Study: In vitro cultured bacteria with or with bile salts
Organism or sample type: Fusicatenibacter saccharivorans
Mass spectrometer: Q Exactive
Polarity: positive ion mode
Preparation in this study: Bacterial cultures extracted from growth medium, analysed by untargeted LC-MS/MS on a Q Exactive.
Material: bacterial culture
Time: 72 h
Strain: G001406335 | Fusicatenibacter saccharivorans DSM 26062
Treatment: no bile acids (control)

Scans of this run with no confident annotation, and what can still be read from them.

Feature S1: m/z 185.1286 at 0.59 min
70.0654 0.143 = C4H8N+
72.0810 0.100 = C4H10N+
86.0965 1.000 = C5H12N+
87.0998 0.056
88.0394 0.067 = C3H6NO2+
117.9798 0.034
157.1335 0.112 = C8H17N2O+
163.9401 0.043
Likely formula C9H16N2O2 ([M+H]+, ion C9H17N2O2+). Class: Carboxylic acids and derivatives.

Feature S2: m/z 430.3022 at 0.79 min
70.0654 0.663 = C4H8N+
71.0687 0.062
72.0811 0.271 = C4H10N+
74.0603 0.072 = C3H8NO+
84.0445 0.092 = C4H6NO+
84.0808 0.413 = C5H10N+
86.0965 0.582 = C5H12N+
87.0554 0.065 = C3H7N2O+
87.0998 0.051
101.0710 0.045 = C4H9N2O+
110.0715 0.075 = C5H8N3+
116.0708 0.105 = C5H10NO2+
129.1024 1.000 = C6H13N2O+
130.1059 0.068
132.1023 0.085 = C6H14NO2+
136.0763 0.051 = C8H10NO+
143.1181 0.066 = C7H15N2O+
148.0606 0.064 = C5H10NO4+
185.0927 0.052 = C8H13N2O3+
187.1081 0.116 = C8H15N2O3+
189.0871 0.109 = C7H13N2O4+
200.1399 0.116 = C9H18N3O2+
201.1242 0.058 = C9H17N2O3+
203.1032 0.072 = C8H15N2O4+
215.1394 0.062 = C10H19N2O3+
217.1186 0.052 = C9H17N2O4+
247.1282 0.046 = C10H19N2O5+
430.3016 0.074 = precursor
Likely formula C20H39N5O5 ([M+H]+, ion C20H40N5O5+).

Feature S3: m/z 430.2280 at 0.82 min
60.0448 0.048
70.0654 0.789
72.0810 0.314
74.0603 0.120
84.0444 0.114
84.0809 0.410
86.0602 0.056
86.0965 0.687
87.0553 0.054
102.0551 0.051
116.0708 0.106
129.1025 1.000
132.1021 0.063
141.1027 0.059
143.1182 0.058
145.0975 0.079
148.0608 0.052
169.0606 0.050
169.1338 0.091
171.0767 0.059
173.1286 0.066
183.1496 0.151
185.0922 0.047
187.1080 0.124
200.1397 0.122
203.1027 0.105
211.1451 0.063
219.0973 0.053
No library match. Formula: undetermined. Low-mass fragments fit 173.1286 C8H17N2O2+, 171.0767 C7H11N2O3+, 169.1338 C9H17N2O+, 148.0608 C5H10NO4+, 145.0975 C6H13N2O2+, 143.1182 C7H15N2O+, 141.1027 C7H13N2O+, 132.1021 C6H14NO2+, 129.1025 C6H13N2O+, 116.0708 C5H10NO2+, 102.0551 C4H8NO2+, 87.0553 C3H7N2O+, 86.0965 C5H12N+, 86.0602 C4H8NO+, 84.0809 C5H10N+, 84.0444 C4H6NO+, 74.0603 C3H8NO+, 72.0810 C4H10N+, 70.0654 C4H8N+. Possible markers: 86.0965 (leucine or isoleucine immonium), 84.0809 (lysine or pipecolate immonium), 70.0654 (proline immonium).
